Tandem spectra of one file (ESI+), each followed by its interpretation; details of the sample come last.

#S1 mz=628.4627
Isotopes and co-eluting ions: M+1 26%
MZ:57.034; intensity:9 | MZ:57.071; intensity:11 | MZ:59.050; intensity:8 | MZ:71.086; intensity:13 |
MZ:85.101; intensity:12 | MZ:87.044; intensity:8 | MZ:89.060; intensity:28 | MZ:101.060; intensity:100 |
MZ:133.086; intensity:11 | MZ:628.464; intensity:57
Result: C31H66NO11+; most likely C31H62O11 as [M+NH4]+. No structure assigned. Retention time: 13.8 min. Energy setting: 30.
Structure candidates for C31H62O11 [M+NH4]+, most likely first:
  CCCCCCCCCCOCCOCCOCCOCCOCCOCCOCCOCCOCCOCC(C)=O (in silico) 7%
  CCCCCCCCCCOCCOCCOCCOCCOCCOCCOCCOCCOCCC(=O)OCC 5%
  other 88%
Fragment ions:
  57.034 C3H5O+
  57.071 C4H9+
  59.050 C3H7O+
  71.086 C5H11+
  85.101 C6H13+
  87.044 C4H7O2+
  89.060 C4H9O2+
  101.060 C5H9O2+
  133.086 C6H13O3+
  628.464 C31H66NO11+ (precursor)

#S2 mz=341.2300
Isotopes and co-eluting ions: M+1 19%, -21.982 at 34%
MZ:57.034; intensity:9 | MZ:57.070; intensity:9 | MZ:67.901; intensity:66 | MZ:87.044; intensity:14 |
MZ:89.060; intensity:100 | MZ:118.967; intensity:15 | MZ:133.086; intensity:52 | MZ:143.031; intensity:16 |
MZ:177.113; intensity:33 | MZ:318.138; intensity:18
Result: Low-mass fragments fit 133.086 C6H13O3+, 89.060 C4H9O2+, 87.044 C4H7O2+, 57.070 C4H9+, 57.034 C3H5O+. Possible markers: 133.086 (polyethylene glycol unit), 89.060 (polyethylene glycol unit). No formula scored well. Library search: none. Retention time: 13.8 min. Energy setting: 30.

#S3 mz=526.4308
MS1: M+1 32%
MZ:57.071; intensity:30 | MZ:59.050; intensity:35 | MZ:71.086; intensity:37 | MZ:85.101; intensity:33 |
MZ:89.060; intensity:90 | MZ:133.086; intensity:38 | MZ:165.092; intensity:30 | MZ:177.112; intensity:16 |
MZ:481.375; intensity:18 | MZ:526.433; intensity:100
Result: Tentative composition C27H60NO8+. Retention time: 13.8 min. Energy setting: 30.
Structure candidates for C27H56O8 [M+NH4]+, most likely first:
  CCCCCCCCCCCCCOCCOCCOCCOCCOCCOCCOCCO 35%
  other 65%
Fragment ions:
  57.071 C4H9+
  59.050 C3H7O+
  71.086 C5H11+
  85.101 C6H13+
  165.092 C10H13O2+
  481.375 C25H53O8+ loss of C2H7N
  526.433 C27H60NO8+ (precursor)

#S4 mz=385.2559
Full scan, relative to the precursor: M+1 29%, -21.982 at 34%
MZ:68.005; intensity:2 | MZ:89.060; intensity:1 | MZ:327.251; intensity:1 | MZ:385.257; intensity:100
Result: C19H38NaO6+; most likely C19H38O6 as [M+Na]+. No structure assigned. This scan alone may not settle the call. Retention time: 13.8 min. Energy setting: 30.
Structure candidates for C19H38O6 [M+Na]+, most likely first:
  2-[2-[2-(2-undecoxyethoxy)ethoxy]ethoxy]acetic acid, CCCCCCCCCCCOCCOCCOCCOCC(=O)O 14%
  other 86%
Fragment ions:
  89.060 C4H9O2+
  327.251 C17H36NaO4+ loss of C2H2O2
  385.257 C19H38NaO6+ (precursor)

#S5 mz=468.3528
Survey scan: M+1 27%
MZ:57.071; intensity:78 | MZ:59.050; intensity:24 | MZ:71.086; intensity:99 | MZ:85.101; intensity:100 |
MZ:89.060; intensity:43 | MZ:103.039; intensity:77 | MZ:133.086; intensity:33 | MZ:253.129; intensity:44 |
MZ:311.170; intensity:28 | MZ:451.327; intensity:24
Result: Tentatively CCCCCCCCCCCOCCOCCOCCOCCOCCOCC(=O)O or a related isomer (C23H46O8, [M+NH4]+). Retention time: 13.8 min. Energy setting: 30.
Structure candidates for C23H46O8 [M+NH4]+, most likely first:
  CCCCCCCCCCCOCCOCCOCCOCCOCCOCC(=O)O 52%
  other 48%
Fragment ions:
  57.071 C4H9+
  59.050 C3H7O+
  71.086 C5H11+
  85.101 C6H13+
  89.060 C4H9O2+
  103.039 C4H7O3+
  133.086 C6H13O3+
  253.129 C10H21O7+
  311.170 C13H27O8+
  451.327 C23H47O8+ loss of NH3

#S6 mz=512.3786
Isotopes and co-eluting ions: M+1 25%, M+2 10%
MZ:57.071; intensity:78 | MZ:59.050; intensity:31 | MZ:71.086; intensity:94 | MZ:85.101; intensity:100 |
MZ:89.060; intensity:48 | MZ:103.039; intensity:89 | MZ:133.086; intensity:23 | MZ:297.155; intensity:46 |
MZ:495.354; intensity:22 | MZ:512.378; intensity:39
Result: Tentative composition C25H54NO9+. Retention time: 13.9 min. Energy setting: 30.
Fragment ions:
  57.071 C4H9+
  59.050 C3H7O+
  71.086 C5H11+
  85.101 C6H13+
  89.060 C4H9O2+
  103.039 C4H7O3+
  133.086 C6H13O3+
  297.155 C12H25O8+
  495.354 C25H51O9+ loss of NH3
  512.378 C25H54NO9+ (precursor)

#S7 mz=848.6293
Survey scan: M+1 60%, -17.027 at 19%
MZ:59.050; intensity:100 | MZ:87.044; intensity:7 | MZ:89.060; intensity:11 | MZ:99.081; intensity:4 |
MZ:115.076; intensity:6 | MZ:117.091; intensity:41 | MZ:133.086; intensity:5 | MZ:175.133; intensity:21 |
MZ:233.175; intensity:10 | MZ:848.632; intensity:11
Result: [M+NH4]+ of C42H86O15, probably CC(O)COC(C)COC(C)COC(C)COC(C)COC(C)COC(C)COC(C)COC(C)COC(C)COC(C)COC(C)COC(C)COC(C)CO. Class: Organooxygen compounds. Retention time: 13.9 min. Energy setting: 30.
Structure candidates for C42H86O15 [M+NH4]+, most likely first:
  CC(O)COC(C)COC(C)COC(C)COC(C)COC(C)COC(C)COC(C)COC(C)COC(C)COC(C)COC(C)COC(C)COC(C)CO 76%
  other 24%
Fragment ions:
  59.050 C3H7O+
  87.044 C4H7O2+
  89.060 C4H9O2+ from *COC(C)CO
  99.081 C6H11O+
  115.076 C6H11O2+
  117.091 C6H13O2+
  133.086 C6H13O3+
  175.133 C9H19O3+
  233.175 C12H25O4+
  848.632 C42H90NO15+ (precursor)

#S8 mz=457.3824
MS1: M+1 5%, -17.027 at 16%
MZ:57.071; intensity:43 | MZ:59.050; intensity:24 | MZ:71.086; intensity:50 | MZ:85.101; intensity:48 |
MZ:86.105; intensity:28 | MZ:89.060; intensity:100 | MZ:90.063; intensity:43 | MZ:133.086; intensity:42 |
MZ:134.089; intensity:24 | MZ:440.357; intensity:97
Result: Losses from the precursor: NH3 to 440.357. Low-mass fragments fit 133.086 C6H13O3+, 89.060 C4H9O2+, 85.101 C6H13+, 71.086 C5H11+, 59.050 C3H7O+, 57.071 C4H9+. Possible markers: 133.086 (polyethylene glycol unit), 89.060 (polyethylene glycol unit). No formula scored well. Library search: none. Retention time: 13.9 min. Energy setting: 30.

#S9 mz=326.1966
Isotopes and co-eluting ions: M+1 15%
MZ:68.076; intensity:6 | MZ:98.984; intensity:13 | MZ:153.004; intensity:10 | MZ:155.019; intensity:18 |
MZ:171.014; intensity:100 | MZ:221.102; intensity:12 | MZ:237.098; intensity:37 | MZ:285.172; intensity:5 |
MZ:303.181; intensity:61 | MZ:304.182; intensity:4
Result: Tentative composition C17H28NO5+. This spectrum alone may not be enough to confirm it. Much of the strong signal is not assigned to this ion. Retention time: 13.9 min. Energy setting: 30.

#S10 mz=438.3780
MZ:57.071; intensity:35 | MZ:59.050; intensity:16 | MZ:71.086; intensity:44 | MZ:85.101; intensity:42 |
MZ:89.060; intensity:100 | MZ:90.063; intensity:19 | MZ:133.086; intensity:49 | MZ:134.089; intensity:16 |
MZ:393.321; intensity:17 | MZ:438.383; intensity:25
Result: Tentative composition C23H52NO6+. This scan alone may not settle the call. The spectrum may be mixed. Retention time: 13.9 min. Energy setting: 30.
Structure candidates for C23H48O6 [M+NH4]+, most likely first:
  2-[2-[2-[2-(2-tridecoxyethoxy)ethoxy]ethoxy]ethoxy]ethanol, CCCCCCCCCCCCCOCCOCCOCCOCCOCCO 25%
  CCCCCCCCC(CCCC)OCCOCCOCCOCCOCCO 3%
  other 72%
Fragment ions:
  57.071 C4H9+
  59.050 C3H7O+
  71.086 C5H11+
  85.101 C6H13+
  393.321 C21H45O6+ loss of C2H7N
  438.383 C23H52NO6+ (precursor)

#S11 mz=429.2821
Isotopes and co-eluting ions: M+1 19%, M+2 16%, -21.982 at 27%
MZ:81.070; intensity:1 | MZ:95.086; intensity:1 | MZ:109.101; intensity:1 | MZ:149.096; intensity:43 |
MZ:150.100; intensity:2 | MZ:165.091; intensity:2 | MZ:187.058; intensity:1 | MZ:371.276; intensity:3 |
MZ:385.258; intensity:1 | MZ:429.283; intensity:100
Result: C21H42NaO7+; most likely C21H42O7 as [M+Na]+. No structure assigned. This scan alone may not settle the call. Retention time: 13.9 min. Energy setting: 30.
Structure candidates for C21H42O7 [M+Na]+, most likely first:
  CCCCCCCCCCCOCCOCCOCCOCCOCC(=O)O 36%
  other 64%
Fragment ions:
  149.096 C10H13O+
  371.276 C19H40NaO5+ loss of C2H2O2
  429.283 C21H42NaO7+ (precursor)

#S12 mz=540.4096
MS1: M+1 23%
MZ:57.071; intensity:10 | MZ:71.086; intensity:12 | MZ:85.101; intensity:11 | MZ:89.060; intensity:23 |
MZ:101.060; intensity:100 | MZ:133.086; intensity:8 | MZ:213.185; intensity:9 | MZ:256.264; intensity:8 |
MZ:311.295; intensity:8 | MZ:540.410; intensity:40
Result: Tentative composition C27H58NO9+. Retention time: 13.9 min. Energy setting: 30.
Structure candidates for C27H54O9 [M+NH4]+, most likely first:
  CCCCCCCCCCOCCOCCOCCOCCOCCOCCOCCOCC(C)=O 39%
  other 61%
Fragment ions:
  57.071 C4H9+
  71.086 C5H11+
  85.101 C6H13+
  89.060 C4H9O2+
  101.060 C5H9O2+
  133.086 C6H13O3+
  213.185 C13H25O2+
  256.264 C16H34NO+
  540.410 C27H58NO9+ (precursor)

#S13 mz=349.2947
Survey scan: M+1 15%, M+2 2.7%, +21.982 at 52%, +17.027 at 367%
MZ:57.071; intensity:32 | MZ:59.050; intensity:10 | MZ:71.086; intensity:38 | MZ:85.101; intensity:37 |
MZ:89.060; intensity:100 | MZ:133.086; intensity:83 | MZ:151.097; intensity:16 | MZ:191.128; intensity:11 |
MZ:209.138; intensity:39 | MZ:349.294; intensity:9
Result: C19H41O5+; most likely C19H40O5 as [M+H]+. No structure assigned. Class: Organooxygen compounds. Retention time: 13.9 min. Energy setting: 30.
Structure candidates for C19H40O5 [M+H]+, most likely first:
  CCCCCCCCCCOCC(C)OCCOCCOCCO (in silico) 7%
  CCCCCCCCCCOCCCOCCOCCOCCO (in silico) 5%
  other 88%
Fragment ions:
  57.071 C4H9+
  59.050 C3H7O+
  71.086 C5H11+
  85.101 C6H13+
  151.097 C6H15O4+
  191.128 C9H19O4+
  209.138 C9H21O5+
  349.294 C19H41O5+ (precursor)

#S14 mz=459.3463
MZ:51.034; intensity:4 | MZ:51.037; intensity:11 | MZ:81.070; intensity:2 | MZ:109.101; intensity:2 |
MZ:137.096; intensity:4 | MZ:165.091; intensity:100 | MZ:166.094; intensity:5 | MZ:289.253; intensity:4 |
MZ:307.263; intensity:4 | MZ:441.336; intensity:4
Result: C29H47O4+; most likely C29H46O4 as [M+H]+. No structure assigned. Class: Prenol lipids. The spectrum may be mixed. Retention time: 13.9 min. Energy setting: 30.
Fragment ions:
  165.091 C10H13O2+
  289.253 C20H33O+
  307.263 C20H35O2+

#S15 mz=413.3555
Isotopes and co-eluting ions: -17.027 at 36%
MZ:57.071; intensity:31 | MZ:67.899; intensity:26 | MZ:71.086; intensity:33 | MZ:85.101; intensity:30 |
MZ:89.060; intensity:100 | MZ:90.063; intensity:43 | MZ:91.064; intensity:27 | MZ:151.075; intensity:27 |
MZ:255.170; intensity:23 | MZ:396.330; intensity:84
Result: Losses from the precursor: NH3 to 396.330. Low-mass fragments fit 89.060 C4H9O2+, 85.101 C6H13+, 71.086 C5H11+, 57.071 C4H9+. Possible markers: 89.060 (polyethylene glycol unit). No formula scored well. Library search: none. Retention time: 13.9 min. Energy setting: 30.

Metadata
Mass spectrometer: Thermo Scientific Q Exactive Plus
Repository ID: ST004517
